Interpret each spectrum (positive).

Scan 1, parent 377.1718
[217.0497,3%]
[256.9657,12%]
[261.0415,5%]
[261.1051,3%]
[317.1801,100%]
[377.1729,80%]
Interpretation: Tentative composition C22H26NaO4+. Another ion of the same compound would help confirm this. Much of the strong signal is not assigned to this ion. RT = 1.5 min

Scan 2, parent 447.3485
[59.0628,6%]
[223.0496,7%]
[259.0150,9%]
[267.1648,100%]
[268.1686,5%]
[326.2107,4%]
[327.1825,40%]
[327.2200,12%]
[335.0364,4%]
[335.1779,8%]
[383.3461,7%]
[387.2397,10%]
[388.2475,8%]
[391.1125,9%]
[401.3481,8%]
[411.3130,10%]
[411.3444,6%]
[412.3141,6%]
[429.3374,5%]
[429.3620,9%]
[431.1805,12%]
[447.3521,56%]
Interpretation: Tentative composition C28H47O4+. RT = 1.4 min

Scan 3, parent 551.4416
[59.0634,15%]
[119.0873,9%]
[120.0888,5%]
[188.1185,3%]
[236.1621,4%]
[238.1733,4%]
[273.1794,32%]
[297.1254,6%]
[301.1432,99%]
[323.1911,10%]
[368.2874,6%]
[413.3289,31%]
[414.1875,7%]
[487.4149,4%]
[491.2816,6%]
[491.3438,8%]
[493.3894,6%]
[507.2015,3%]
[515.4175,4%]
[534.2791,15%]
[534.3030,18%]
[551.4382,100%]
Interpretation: Formula candidates: C32H59N2O5+ 0.18. RT = 1.5 min

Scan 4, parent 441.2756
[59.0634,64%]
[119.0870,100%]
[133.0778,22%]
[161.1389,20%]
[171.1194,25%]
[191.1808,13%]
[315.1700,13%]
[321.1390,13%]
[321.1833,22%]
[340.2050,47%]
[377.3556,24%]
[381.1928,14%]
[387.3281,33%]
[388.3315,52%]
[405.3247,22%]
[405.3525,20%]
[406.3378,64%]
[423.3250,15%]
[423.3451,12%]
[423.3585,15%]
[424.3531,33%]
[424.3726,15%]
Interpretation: By mass alone: 161.1389 C6H17N4O+. RT = 1.5 min

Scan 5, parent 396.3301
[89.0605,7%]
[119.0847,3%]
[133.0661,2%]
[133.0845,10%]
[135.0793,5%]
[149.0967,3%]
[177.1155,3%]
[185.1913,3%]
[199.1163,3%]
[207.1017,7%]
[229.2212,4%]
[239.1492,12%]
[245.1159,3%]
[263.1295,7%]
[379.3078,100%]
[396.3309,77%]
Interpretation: Tentatively 2-[2-[2-[2-(2-decoxyethoxy)ethoxy]ethoxy]ethoxy]ethanol, CCCCCCCCCCOCCOCCOCCOCCOCCO or a related isomer (C20H42O6, [M+NH4]+). (p = 0.60). RT = 1.2 min.
Peak assignments: m/z 89.0605 C4H9O2+ | m/z 239.1492 C10H23O6+ | m/z 379.3078 C20H43O6+ | m/z 396.3309 C20H46NO6+ (precursor)
Chance of each structure for C20H42O6 [M+NH4]+: 2-[2-[2-[2-(2-decoxyethoxy)ethoxy]ethoxy]ethoxy]ethanol, CCCCCCCCCCOCCOCCOCCOCCOCCO 60% | other 40%

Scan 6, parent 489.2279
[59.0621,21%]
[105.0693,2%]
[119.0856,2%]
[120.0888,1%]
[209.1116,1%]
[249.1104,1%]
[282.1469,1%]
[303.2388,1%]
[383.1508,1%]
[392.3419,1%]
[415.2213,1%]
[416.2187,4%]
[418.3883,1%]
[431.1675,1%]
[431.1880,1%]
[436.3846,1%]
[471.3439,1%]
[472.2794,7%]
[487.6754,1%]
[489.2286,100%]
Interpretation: By mass alone: 119.0856 C9H11+, 105.0693 C8H9+. RT = 1.4 min

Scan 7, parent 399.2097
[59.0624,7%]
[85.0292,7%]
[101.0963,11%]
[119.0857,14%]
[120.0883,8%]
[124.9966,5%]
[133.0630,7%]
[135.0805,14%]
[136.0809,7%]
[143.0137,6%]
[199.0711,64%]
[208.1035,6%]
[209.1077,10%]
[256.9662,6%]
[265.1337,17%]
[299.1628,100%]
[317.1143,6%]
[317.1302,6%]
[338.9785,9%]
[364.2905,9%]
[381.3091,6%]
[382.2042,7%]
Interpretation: By mass alone: 119.0857 C9H11+, 85.0292 C4H5O2+. RT = 1.2 min

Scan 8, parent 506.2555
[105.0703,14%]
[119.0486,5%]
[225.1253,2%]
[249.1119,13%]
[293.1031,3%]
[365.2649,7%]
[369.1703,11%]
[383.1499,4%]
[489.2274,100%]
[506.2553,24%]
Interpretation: Tentative composition C30H36NO6+. (p = 0.57). RT = 1.5 min.
Peak assignments: m/z 105.0703 C8H9+ | m/z 119.0486 C8H7O+ | m/z 249.1119 C14H17O4+ | m/z 369.1703 C22H25O5+ | m/z 489.2274 C30H33O6+ | m/z 506.2553 C30H36NO6+ (precursor)

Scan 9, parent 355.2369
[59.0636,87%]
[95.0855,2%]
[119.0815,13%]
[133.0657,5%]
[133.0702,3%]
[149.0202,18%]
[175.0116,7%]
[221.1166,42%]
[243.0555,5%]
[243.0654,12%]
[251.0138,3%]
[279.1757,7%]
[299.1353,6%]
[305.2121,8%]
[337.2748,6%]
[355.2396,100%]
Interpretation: Tentative composition C22H31N2O2+. Another ion of the same compound would help confirm this. RT = 1.3 min

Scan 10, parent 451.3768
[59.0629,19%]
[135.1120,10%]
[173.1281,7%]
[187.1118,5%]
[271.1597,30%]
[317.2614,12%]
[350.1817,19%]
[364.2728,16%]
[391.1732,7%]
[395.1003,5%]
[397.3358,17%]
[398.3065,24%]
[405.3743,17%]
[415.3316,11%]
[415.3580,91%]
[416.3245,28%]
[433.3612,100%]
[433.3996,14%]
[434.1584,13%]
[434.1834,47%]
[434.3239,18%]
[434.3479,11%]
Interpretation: Neutral losses: NH3 to 434.3479. By mass alone: 135.1120 C5H15N2O2+. RT = 1.4 min

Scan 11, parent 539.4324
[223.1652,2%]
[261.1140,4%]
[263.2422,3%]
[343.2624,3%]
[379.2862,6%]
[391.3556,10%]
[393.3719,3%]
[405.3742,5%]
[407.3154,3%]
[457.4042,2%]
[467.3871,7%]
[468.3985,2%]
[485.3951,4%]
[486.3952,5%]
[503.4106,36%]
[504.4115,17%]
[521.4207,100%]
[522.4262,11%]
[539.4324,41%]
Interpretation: C32H59O6+; most likely C32H58O6 as [M+H]+. No structure assigned. (p = 0.72). RT = 1.5 min.
Peak assignments: m/z 379.2862 C23H39O4+ | m/z 391.3556 C26H47O2+ | m/z 405.3742 C27H49O2+ | m/z 467.3871 C32H51O2+ | m/z 503.4106 C32H55O4+ | m/z 521.4207 C32H57O5+ | m/z 539.4324 C32H59O6+ (precursor)
Chance of each structure for C32H58O6 [M+H]+: 13,20-dioxodotriacontanedioic acid, O=C(O)CCCCCCCCCCCC(=O)CCCCCCC(=O)CCCCCCCCCCCC(=O)O 11% | other 89%

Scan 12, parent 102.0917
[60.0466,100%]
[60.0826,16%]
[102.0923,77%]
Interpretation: Tentative composition C5H12NO+. RT = 1.5 min

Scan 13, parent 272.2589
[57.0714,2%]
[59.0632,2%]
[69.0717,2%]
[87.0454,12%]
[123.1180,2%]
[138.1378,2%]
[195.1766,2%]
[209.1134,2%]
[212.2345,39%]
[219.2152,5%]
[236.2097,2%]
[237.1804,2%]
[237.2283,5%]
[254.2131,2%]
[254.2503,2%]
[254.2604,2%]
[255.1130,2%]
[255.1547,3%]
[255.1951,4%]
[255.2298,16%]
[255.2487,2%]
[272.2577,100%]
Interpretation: Tentative composition C16H34NO2+. This spectrum alone may not be enough to confirm it. RT = 1.2 min

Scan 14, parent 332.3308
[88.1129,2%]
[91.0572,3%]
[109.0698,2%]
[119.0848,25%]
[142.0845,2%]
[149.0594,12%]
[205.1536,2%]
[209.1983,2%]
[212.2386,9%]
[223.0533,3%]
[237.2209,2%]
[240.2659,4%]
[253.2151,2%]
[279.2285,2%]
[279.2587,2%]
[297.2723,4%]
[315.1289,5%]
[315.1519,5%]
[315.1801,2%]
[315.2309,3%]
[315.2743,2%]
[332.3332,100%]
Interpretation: Tentative composition C23H42N+. RT = 1.2 min

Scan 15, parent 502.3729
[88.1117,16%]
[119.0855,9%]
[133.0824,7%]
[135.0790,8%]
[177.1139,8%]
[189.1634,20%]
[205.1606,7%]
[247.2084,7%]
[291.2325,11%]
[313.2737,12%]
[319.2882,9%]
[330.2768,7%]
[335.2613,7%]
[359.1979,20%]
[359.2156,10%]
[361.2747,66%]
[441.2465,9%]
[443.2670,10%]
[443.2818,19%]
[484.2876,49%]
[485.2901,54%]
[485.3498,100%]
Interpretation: By mass alone: 119.0855 C9H11+, 88.1117 C5H14N+. RT = 1.5 min

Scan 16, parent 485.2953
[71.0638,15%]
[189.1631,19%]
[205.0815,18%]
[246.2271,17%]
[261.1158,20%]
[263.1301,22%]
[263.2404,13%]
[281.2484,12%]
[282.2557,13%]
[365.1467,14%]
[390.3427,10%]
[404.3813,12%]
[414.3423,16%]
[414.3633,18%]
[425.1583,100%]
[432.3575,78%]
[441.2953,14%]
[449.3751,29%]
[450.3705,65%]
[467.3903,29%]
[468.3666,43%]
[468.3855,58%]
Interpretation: No annotation. RT = 1.5 min

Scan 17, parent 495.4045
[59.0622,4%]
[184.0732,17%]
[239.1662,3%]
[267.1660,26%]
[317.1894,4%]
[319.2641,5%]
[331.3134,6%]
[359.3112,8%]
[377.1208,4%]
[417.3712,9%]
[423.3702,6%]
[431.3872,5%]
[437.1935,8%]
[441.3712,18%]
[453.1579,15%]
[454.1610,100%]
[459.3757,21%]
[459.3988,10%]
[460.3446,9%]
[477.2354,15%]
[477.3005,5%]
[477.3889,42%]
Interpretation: Tentative composition C30H55O5+. RT = 1.5 min

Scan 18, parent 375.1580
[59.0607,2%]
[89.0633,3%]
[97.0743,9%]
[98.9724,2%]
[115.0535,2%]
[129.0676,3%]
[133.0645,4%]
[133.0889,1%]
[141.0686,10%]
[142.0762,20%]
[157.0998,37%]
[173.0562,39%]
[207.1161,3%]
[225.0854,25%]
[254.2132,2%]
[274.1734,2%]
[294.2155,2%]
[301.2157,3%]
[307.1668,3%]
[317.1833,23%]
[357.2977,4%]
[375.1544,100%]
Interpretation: By mass alone: 115.0535 C9H7+, 59.0607 C2H7N2+. RT = 1.5 min

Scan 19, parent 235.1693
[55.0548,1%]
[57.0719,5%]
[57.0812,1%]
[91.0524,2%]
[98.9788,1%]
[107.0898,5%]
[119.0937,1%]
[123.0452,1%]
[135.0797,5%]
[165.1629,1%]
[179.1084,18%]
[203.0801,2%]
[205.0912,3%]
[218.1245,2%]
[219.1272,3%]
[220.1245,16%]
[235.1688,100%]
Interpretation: Tentative composition C15H23O2+. This spectrum alone may not be enough to confirm it. RT = 1.4 min

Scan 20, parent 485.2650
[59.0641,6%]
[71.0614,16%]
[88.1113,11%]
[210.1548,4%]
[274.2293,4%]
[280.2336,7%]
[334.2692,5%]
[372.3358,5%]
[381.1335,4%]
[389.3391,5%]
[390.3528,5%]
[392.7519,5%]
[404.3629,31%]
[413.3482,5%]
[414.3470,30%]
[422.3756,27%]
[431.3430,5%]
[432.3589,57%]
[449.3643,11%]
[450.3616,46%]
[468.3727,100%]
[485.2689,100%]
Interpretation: By mass alone: 88.1113 C5H14N+, 71.0614 C3H7N2+. RT = 1.2 min

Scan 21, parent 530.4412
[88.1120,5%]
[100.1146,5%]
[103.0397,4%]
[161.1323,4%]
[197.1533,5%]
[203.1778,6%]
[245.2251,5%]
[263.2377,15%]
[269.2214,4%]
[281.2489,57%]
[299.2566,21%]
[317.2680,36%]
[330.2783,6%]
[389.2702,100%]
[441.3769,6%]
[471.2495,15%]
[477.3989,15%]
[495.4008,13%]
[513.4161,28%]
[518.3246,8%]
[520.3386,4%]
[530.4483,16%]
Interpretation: C30H60NO6+; most likely C30H56O6 as [M+NH4]+. No structure assigned. (p = 0.75). RT = 1.4 min.
Peak assignments: m/z 197.1533 C12H21O2+ | m/z 245.2251 C18H29+ | m/z 263.2377 C18H31O+ | m/z 281.2489 C18H33O2+ | m/z 299.2566 C18H35O3+ | m/z 317.2680 C18H37O4+ | m/z 513.4161 C30H57O6+

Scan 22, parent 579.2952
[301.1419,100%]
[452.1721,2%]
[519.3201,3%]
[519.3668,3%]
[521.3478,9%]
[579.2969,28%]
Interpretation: Ion formula C32H44NaO8+; adduct and structure open. This scan alone may not settle the call. (p = 0.96). RT = 1.5 min

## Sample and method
Species: Homo sapiens
Material: plasma
Neuropathy: no neuropathy
Method: reversed-phase LC-MS QTOF positive mode
Clinical group: Diabetic
Study: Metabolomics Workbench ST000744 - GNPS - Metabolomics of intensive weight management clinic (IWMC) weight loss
Tags: Metabolomics Workbench, ST000744, MS analysis
